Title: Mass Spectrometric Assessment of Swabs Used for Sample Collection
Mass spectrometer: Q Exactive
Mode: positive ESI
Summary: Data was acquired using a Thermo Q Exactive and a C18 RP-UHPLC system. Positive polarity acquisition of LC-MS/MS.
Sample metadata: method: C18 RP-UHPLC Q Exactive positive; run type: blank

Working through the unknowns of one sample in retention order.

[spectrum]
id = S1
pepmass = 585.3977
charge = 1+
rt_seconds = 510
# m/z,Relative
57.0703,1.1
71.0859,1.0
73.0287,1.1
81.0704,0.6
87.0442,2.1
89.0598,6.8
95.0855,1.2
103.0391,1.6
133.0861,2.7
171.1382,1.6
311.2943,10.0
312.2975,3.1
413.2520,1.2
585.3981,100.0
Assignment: Tentatively CCCCCCCCCC(=O)OCCOCCOCCOCCOCCOCCOC(=O)CCCCCCC (C30H58O9, [M+Na]+). Another ion of the same compound would help confirm this. Estimated probability 0.53.

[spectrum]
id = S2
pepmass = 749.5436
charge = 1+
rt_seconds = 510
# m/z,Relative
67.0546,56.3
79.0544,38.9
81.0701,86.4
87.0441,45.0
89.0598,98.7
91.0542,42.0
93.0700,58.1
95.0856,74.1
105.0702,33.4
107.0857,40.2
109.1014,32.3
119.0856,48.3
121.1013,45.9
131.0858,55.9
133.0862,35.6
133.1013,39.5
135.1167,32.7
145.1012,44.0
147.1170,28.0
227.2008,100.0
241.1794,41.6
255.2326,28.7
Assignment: Fragments with one fitting formula: 95.0856 C7H11+, 93.0700 C7H9+, 89.0598 C4H9O2+, 81.0701 C6H9+, 67.0546 C5H7+. Tentative formulas, best first: C39H78N2O9P+ (100% of fragment height).

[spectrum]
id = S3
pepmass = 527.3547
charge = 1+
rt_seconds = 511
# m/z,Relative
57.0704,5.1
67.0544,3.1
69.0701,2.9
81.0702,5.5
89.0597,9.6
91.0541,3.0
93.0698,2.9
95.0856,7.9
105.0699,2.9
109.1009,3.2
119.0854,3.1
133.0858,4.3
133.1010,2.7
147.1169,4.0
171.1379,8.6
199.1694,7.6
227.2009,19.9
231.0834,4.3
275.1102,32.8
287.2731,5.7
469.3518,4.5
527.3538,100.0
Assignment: Fragments with one fitting formula: 147.1169 C11H15+, 95.0856 C7H11+, 89.0597 C4H9O2+, 81.0702 C6H9+, 57.0704 C4H9+.

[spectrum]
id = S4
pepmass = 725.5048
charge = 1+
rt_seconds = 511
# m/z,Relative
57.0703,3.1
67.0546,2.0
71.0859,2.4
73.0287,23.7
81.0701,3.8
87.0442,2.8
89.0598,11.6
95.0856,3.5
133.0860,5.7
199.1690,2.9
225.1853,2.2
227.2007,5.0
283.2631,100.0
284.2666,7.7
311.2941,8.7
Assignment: Tentative formulas, best first: C37H73O13+ (94% of fragment height). The first would be C37H72O13 as [M+H]+. If C37H73O13+: assigned ions: 283.2631 C18H35O2+, 73.0287 C3H5O2+.

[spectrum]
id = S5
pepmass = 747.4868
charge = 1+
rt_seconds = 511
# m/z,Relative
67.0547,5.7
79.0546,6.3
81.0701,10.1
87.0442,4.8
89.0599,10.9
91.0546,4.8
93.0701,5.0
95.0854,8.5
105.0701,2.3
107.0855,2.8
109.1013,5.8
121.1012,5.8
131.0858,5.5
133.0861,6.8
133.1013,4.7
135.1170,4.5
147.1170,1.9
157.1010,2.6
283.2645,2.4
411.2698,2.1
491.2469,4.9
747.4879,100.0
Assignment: Fragments with one fitting formula: 121.1012 C9H13+, 95.0854 C7H11+, 89.0599 C4H9O2+, 81.0701 C6H9+, 79.0546 C6H7+. Tentative formulas, best first: C39H71O13+ (97% of fragment height).

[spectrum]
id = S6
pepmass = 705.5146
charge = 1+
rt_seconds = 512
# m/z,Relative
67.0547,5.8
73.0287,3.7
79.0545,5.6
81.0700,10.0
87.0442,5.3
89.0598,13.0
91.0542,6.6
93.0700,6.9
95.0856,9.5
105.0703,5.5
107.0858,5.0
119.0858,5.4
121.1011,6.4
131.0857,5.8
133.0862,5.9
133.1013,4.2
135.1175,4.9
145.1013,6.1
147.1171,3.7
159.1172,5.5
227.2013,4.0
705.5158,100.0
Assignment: Tentative composition C36H74NaO11+. Another ion of the same compound would help confirm this. Estimated probability 0.69.

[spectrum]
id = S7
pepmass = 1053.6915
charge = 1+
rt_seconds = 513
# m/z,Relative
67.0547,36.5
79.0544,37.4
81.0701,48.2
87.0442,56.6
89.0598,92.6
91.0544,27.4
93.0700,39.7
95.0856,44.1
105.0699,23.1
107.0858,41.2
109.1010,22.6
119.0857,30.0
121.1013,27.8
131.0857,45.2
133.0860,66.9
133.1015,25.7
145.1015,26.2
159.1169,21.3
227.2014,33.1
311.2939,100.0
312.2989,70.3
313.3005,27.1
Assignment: Likely formula C52H102O19 ([M+Na]+, ion C52H102NaO19+). Another ion of the same compound would help confirm this. Estimated probability 0.72.

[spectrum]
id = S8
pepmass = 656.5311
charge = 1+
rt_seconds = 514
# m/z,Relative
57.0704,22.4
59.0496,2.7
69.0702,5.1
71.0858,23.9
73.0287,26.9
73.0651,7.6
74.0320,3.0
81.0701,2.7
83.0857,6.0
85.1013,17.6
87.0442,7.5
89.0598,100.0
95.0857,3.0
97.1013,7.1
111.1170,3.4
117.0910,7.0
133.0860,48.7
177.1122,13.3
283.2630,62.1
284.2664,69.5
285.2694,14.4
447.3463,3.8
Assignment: Peaks explained: 283.2630 C18H35O2+, 73.0287 C3H5O2+. [M+NH4]+ of C34H70O10; a weak lead is CCCCCCCCCCCCCCCCOCCOCCOCCOCCOCCOCCOCCOCCOCCO or something close to it. Likely class: Organooxygen compounds. Estimated probability 0.51.
Chance of each structure for C34H70O10 [M+NH4]+: CCCCCCCCCCCCCCCCOCCOCCOCCOCCOCCOCCOCCOCCOCCO 36%; none of these 64%
